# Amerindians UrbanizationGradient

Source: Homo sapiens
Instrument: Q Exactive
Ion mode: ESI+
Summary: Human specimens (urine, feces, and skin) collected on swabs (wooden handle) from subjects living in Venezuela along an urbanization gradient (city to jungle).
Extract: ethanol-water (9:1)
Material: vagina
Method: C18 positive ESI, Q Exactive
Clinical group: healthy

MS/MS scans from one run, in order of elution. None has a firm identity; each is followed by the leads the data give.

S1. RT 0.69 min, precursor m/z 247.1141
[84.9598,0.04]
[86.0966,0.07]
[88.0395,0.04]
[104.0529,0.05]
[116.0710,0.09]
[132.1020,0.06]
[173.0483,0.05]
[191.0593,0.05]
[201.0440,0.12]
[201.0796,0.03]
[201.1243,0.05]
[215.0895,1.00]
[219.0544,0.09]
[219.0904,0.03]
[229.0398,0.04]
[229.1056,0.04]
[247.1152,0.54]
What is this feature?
No annotation.

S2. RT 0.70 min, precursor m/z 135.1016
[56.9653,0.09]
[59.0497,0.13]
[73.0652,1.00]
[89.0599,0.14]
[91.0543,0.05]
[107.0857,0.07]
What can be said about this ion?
Likely formula C6H14O3 ([M+H]+, ion C6H15O3+). A better scan would help confirm this.
Structure candidates for C6H14O3 [M+H]+, most likely first: 2-(2-Ethoxyethoxy)ethanol, CCOCCOCCO, p=0.47 | 2-(1-ethoxyethoxy)ethanol, CCOC(C)OCCO, p=0.03 | not listed, p=0.50
Peaks: 59.0497 C3H7O+ | 73.0652 C4H9O+ | 89.0599 C4H9O2+

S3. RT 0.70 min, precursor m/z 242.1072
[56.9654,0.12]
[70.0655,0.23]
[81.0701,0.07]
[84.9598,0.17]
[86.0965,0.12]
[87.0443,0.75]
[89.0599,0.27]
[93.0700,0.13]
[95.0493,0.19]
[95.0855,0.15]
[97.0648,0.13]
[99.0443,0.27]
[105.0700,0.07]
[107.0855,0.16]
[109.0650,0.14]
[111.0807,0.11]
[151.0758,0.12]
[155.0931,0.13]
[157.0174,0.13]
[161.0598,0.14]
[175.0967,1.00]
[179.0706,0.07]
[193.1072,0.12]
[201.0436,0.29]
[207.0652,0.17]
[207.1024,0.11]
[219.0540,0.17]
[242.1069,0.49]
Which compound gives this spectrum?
Fragments with one fitting formula: 155.0931 C6H11N4O+, 111.0807 C7H11O+, 109.0650 C7H9O+, 107.0855 C8H11+, 105.0700 C8H9+, 95.0855 C7H11+, 95.0493 C6H7O+, 93.0700 C7H9+, 89.0599 C4H9O2+, 86.0965 C5H12N+, 81.0701 C6H9+, 70.0655 C4H8N+. Commonly read as 89.0599 (polyethylene glycol unit), 70.0655 (proline immonium), though other structures fit.

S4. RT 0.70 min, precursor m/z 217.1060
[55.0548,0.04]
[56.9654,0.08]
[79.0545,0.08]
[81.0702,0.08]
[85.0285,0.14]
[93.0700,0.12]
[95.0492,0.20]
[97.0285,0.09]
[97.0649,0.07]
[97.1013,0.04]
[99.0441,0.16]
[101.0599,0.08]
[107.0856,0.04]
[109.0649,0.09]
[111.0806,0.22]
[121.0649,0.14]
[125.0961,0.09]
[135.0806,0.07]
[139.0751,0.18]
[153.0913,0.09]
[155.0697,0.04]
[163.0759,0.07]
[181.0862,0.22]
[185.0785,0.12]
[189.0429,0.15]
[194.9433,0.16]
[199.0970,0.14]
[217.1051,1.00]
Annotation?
Fragments with one fitting formula: 111.0806 C7H11O+, 109.0649 C7H9O+, 107.0856 C8H11+, 101.0599 C5H9O2+, 99.0441 C5H7O2+, 97.1013 C7H13+, 97.0649 C6H9O+, 97.0285 C5H5O2+, 95.0492 C6H7O+, 93.0700 C7H9+, 85.0285 C4H5O2+, 81.0702 C6H9+, 79.0545 C6H7+, 55.0548 C4H7+.

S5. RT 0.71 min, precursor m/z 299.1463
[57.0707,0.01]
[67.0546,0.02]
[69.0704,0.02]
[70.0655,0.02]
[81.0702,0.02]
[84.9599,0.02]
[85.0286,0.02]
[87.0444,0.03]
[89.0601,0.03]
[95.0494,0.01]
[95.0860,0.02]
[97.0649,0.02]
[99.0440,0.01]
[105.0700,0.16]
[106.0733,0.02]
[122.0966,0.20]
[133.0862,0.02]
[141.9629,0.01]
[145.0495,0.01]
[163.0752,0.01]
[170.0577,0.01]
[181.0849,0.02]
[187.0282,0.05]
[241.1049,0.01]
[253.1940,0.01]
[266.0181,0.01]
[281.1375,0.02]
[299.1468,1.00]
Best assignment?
Fragments with one fitting formula: 133.0862 C6H13O3+, 122.0966 C8H12N+, 105.0700 C8H9+, 97.0649 C6H9O+, 95.0860 C7H11+, 95.0494 C6H7O+, 89.0601 C4H9O2+, 87.0444 C4H7O2+, 85.0286 C4H5O2+, 81.0702 C6H9+, 70.0655 C4H8N+, 69.0704 C5H9+, 67.0546 C5H7+, 57.0707 C4H9+.

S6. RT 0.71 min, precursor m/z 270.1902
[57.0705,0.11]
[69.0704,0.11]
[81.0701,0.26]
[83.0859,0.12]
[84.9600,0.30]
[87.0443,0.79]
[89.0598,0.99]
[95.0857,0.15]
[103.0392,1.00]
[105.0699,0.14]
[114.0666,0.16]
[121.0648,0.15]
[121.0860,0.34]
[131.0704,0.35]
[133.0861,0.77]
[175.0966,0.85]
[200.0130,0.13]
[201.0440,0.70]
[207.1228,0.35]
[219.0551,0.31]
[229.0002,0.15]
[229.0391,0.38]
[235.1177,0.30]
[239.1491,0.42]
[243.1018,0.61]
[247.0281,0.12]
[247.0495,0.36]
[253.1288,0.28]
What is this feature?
Mass differences fit CH5N to 239.1491. Fragments with one fitting formula: 95.0857 C7H11+, 83.0859 C6H11+, 81.0701 C6H9+, 69.0704 C5H9+, 57.0705 C4H9+.

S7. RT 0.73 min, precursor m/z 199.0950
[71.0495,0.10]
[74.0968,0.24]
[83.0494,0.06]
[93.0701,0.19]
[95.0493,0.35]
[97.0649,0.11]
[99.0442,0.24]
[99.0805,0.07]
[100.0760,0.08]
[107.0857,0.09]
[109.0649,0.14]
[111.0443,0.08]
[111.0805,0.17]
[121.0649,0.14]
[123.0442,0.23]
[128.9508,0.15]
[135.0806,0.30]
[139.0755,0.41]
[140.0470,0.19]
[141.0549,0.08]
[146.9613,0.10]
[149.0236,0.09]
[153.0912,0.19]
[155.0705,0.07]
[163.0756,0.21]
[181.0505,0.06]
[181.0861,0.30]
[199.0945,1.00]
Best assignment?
Fragments with one fitting formula: 155.0705 C8H11O3+, 141.0549 C7H9O3+, 135.0806 C9H11O+, 123.0442 C7H7O2+, 121.0649 C8H9O+, 111.0805 C7H11O+, 111.0443 C6H7O2+, 109.0649 C7H9O+, 107.0857 C8H11+, 99.0805 C6H11O+, 99.0442 C5H7O2+, 97.0649 C6H9O+, 95.0493 C6H7O+, 93.0701 C7H9+, 83.0494 C5H7O+, 71.0495 C4H7O+.

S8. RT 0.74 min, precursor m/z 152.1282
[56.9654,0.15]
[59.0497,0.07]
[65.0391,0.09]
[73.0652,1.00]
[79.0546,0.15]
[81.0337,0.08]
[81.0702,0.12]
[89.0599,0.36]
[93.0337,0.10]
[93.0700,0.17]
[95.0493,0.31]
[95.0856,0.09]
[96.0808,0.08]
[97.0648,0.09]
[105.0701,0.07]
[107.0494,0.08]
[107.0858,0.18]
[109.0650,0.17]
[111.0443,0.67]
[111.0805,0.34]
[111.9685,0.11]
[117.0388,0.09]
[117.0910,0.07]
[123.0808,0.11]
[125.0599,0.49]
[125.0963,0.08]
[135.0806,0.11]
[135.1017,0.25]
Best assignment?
Tentatively 2-(2-Ethoxyethoxy)ethanol, CCOCCOCCO (C6H14O3, [M+NH4]+). Much of the strong signal is not assigned to this ion.

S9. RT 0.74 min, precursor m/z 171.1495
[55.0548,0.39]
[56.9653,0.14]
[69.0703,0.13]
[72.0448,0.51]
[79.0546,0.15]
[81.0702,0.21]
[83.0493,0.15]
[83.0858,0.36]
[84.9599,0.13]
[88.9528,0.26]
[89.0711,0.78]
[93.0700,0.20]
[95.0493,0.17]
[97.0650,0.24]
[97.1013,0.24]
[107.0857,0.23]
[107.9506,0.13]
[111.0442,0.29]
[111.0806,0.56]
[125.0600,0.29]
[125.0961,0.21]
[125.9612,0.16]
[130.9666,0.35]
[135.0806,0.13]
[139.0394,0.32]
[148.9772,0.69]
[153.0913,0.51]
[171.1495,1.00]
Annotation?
Likely formula C9H18N2O ([M+H]+, ion C9H19N2O+).
Peaks: 55.0548 C4H7+ | 69.0703 C5H9+ | 72.0448 C3H6NO+ | 79.0546 C6H7+ | 81.0702 C6H9+ | 83.0493 C5H7O+ | 83.0858 C6H11+ | 89.0711 C3H9N2O+ | 93.0700 C7H9+ | 97.0650 C6H9O+ | 97.1013 C7H13+ | 107.0857 C8H11+ | 111.0806 C7H11O+ | 171.1495 C9H19N2O+ (precursor)

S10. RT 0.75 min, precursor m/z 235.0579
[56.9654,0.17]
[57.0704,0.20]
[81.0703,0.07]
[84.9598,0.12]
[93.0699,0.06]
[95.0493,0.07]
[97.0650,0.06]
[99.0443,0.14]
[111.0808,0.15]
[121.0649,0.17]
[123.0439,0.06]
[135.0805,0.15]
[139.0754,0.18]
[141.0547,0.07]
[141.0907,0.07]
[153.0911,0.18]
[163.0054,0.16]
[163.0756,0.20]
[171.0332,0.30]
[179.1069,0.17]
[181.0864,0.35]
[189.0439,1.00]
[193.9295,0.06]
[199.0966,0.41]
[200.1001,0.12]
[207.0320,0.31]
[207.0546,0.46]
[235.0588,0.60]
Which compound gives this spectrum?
Best ion formula, uncertain: C10H12NaO5+. A better scan would help confirm this. Much of the strong signal is not assigned to this ion.

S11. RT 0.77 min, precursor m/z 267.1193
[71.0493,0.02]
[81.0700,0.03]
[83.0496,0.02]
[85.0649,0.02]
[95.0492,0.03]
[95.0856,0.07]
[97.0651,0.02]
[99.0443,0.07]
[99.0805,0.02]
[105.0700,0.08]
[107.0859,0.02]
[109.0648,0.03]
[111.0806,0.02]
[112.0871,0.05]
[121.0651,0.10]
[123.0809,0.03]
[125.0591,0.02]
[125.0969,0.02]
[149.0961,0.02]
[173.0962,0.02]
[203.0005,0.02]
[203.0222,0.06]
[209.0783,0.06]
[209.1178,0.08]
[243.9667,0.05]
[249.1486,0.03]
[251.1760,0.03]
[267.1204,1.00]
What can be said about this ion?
Best ion formula, uncertain: C12H20NaO5+. A better scan would help confirm this.
Peaks: 71.0493 C4H7O+ | 81.0700 C6H9+ | 83.0496 C5H7O+ | 85.0649 C5H9O+ | 95.0492 C6H7O+ | 95.0856 C7H11+ | 97.0651 C6H9O+ | 99.0443 C5H7O2+ | 99.0805 C6H11O+ | 105.0700 C8H9+ | 107.0859 C8H11+ | 109.0648 C7H9O+ | 111.0806 C7H11O+ | 121.0651 C8H9O+ | 125.0591 C7H9O2+ | 149.0961 C10H13O+ | 173.0962 C12H13O+ | 209.0783 C9H14NaO4+ | 209.1178 C12H17O3+ | 267.1204 C12H20NaO5+ (precursor)

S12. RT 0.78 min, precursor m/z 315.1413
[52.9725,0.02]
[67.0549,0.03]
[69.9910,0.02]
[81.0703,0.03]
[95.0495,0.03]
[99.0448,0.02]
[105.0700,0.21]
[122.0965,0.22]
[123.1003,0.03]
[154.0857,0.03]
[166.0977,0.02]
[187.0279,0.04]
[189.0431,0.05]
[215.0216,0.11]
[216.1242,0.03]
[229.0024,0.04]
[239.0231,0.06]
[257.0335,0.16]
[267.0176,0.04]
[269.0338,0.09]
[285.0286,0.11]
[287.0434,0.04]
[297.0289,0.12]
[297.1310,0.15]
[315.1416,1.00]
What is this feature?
Mass differences fit H2O to 297.1310. Fragments with one fitting formula: 166.0977 C8H12N3O+, 122.0965 C8H12N+, 105.0700 C8H9+, 99.0448 C5H7O2+, 95.0495 C6H7O+, 81.0703 C6H9+, 67.0549 C5H7+.

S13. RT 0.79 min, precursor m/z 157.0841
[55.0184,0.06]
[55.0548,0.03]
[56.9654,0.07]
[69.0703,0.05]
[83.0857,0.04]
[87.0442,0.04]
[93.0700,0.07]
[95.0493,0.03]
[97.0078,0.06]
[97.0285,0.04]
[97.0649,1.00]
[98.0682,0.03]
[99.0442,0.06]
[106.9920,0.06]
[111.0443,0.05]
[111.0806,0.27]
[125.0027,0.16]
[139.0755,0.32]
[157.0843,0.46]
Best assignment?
Best ion formula, uncertain: C6H14NaO3+. A better scan would help confirm this.
Peaks: 55.0184 C3H3O+ | 69.0703 C5H9+ | 87.0442 C4H7O2+ | 97.0649 C6H9O+ | 157.0843 C6H14NaO3+ (precursor)

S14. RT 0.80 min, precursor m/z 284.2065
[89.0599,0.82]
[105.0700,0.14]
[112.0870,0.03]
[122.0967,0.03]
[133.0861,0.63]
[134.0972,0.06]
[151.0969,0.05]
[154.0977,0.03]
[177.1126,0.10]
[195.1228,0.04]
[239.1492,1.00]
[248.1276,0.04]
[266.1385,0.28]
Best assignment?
Tentatively 3,6,9,12,15-Pentaoxaheptadecan-1-ol, CCOCCOCCOCCOCCOCCO (C12H26O6, [M+NH4]+). Likely class: Organooxygen compounds.
Structure candidates for C12H26O6 [M+NH4]+, most likely first: 3,6,9,12,15-Pentaoxaheptadecan-1-ol, CCOCCOCCOCCOCCOCCO, p=0.53 | not listed, p=0.47
Peaks: 89.0599 C4H9O2+ | 105.0700 C8H9+ | 133.0861 C6H13O3+ | 151.0969 C6H15O4+ | 195.1228 C8H19O5+ | 239.1492 C10H23O6+

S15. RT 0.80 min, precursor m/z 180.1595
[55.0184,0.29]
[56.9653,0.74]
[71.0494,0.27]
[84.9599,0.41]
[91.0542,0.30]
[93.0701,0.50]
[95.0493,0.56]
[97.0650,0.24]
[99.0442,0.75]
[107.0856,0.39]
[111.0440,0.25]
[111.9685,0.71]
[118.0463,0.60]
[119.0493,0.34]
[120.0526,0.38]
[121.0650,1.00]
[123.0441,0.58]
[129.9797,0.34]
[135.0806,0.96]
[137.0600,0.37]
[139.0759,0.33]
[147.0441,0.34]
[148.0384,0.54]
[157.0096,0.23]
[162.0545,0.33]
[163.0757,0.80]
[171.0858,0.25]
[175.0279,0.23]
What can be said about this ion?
Best ion formula, uncertain: C8H22NO3+. This ion alone may not settle the call. Much of the strong signal is not assigned to this ion.

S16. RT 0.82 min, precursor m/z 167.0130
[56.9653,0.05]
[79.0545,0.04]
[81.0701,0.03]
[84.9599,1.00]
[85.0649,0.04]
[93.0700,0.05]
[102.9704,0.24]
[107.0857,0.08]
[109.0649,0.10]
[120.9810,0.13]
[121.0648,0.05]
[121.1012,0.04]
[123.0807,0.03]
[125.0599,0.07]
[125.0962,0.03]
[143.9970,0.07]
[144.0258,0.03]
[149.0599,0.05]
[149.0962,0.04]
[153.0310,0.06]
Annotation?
Reads as calcium adduct ion (CaC5H7N2O2+). A better scan would help confirm this.

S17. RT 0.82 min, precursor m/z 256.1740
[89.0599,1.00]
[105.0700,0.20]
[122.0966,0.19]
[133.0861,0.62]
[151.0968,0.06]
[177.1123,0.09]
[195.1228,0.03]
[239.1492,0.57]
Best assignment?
Best ion formula, uncertain: C13H23N2O3+. The selected precursor is its M+1 isotope peak.

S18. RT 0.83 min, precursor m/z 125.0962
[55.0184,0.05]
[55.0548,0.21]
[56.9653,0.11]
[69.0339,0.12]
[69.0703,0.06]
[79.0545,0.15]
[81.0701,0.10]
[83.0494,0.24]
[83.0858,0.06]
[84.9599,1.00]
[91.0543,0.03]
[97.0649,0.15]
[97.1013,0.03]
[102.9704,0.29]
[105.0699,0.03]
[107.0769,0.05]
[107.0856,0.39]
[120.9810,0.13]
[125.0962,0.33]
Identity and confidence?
Best ion formula, uncertain: C8H13O+. May be an in-source fragment.

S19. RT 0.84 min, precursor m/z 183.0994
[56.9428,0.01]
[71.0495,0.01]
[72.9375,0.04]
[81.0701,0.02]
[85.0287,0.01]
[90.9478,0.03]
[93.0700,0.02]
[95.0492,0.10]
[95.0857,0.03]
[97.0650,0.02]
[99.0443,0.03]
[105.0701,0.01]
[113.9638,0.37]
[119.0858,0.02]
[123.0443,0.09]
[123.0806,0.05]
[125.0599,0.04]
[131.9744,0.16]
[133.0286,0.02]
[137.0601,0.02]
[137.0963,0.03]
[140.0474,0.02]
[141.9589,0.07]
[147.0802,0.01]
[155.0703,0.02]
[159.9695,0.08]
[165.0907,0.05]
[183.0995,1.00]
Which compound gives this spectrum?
Fragments with one fitting formula: 125.0599 C7H9O2+, 123.0443 C7H7O2+.
